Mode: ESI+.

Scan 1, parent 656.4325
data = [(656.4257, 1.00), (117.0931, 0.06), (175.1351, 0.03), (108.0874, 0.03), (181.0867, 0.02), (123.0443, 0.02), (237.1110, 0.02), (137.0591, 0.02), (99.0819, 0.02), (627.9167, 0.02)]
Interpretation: Low-mass fragments fit 99.0819 C6H11O+. Formula: undetermined. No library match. RT 7.8 min.

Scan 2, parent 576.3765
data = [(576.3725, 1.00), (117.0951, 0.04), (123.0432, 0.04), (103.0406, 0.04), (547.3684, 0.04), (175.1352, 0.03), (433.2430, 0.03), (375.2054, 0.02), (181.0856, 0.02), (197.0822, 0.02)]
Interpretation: Low-mass fragments fit 103.0406 C4H7O3+. Formula: undetermined. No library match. RT 7.4 min.

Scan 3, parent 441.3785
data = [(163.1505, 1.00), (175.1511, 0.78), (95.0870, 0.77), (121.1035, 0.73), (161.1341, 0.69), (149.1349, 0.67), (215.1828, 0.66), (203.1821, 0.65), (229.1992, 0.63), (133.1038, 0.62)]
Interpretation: Low-mass fragments fit 161.1341 C12H17+, 95.0870 C7H11+. Formula: undetermined. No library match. RT 7.4 min.

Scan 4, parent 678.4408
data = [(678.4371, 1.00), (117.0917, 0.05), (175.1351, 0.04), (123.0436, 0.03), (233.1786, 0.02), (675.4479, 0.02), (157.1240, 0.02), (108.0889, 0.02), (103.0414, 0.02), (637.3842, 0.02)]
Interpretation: Low-mass fragments fit 157.1240 C9H17O2+. Formula: undetermined. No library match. RT 7.8 min.

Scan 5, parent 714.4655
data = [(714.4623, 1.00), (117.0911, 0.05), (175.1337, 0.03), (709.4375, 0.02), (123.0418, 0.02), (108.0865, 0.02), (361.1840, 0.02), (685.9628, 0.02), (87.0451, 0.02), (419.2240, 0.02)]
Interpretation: Low-mass fragments fit 87.0451 C4H7O2+. Formula: undetermined. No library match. RT 8.2 min.

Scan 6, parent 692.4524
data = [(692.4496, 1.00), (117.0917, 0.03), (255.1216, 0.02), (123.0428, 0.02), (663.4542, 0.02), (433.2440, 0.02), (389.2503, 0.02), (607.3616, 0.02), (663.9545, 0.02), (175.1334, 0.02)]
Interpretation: Formula: undetermined. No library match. RT 8.3 min.

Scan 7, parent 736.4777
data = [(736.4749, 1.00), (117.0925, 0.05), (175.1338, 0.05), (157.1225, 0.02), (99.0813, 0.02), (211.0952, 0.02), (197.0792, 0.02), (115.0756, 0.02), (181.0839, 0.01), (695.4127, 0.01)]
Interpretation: Low-mass fragments fit 117.0925 C6H13O2+, 99.0813 C6H11O+. Formula: undetermined. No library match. RT 8.2 min.

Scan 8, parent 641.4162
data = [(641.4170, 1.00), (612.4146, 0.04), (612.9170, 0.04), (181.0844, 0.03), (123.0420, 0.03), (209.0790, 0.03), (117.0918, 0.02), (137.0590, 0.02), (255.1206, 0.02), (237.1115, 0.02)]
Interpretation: Formula: undetermined. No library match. RT 8.1 min.

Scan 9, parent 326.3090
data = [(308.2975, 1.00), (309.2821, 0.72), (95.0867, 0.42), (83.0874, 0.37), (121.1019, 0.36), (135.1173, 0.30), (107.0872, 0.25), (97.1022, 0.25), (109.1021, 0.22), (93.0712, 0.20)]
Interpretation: A weak lead: NAE 18:1, C20H39NO2, [M+H]+. RT 7.7 min.
Peak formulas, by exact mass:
- 93.0712 C7H9+
- 95.0867 C7H11+
- 97.1022 C7H13+
- 107.0872 C8H11+
- 109.1021 C8H13+
- 121.1019 C9H13+
- 135.1173 C10H15+
- 308.2975 C20H38NO+ loss of H2O
- 309.2821 C20H37O2+ loss of NH3

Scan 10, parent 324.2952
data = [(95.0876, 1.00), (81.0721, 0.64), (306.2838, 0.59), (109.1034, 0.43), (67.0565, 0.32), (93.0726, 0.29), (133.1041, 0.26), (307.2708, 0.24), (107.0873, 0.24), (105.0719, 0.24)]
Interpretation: Mass differences fit H2O to 306.2838. Formula: undetermined. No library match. RT 7.2 min.

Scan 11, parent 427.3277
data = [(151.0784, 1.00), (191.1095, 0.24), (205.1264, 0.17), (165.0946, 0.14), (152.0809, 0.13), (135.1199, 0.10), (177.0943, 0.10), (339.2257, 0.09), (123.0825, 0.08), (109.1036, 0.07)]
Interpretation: Formula: undetermined. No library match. RT 7.2 min.

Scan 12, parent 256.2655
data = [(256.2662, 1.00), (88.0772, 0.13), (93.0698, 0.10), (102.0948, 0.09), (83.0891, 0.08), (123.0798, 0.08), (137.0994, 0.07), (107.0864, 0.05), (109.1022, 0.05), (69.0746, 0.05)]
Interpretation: C16H34NO+; most likely C16H33NO as [M+H]+. No structure assigned. RT 7.8 min.

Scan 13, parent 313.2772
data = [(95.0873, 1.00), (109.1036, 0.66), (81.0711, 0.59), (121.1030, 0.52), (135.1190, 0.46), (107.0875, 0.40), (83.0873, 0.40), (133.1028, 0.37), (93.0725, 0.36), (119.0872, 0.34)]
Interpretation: Ion formula C19H37O3+; adduct and structure open. This scan alone may not settle the call. RT 7.6 min.
Peak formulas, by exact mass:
- 81.0711 C6H9+
- 119.0872 C9H11+
- 121.1030 C9H13+
- 133.1028 C10H13+

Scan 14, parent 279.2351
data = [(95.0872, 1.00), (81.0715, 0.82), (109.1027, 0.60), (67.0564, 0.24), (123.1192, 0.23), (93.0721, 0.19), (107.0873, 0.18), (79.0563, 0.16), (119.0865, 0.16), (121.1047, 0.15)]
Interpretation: Ion formula C18H31O2+; adduct and structure open. This scan alone may not settle the call. Some main peaks are unassigned, so the spectrum may be mixed. RT 7.6 min.

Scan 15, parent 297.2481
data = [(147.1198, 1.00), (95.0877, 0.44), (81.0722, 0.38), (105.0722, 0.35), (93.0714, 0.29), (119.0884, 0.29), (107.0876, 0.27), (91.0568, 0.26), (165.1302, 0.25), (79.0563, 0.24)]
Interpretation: Low-mass fragments fit 93.0714 C7H9+. Formula: undetermined. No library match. RT 7.0 min.

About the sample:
Source: Mus musculus
Instrument: maXis
Study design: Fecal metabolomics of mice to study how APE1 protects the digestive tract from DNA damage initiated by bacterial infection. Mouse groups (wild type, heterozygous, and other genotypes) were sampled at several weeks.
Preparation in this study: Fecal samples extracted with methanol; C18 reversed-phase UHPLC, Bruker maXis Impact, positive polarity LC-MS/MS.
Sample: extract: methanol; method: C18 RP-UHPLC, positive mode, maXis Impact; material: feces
Study: SEED Mouse Fecal
Tags: mouse, fecal, SEED
MassIVE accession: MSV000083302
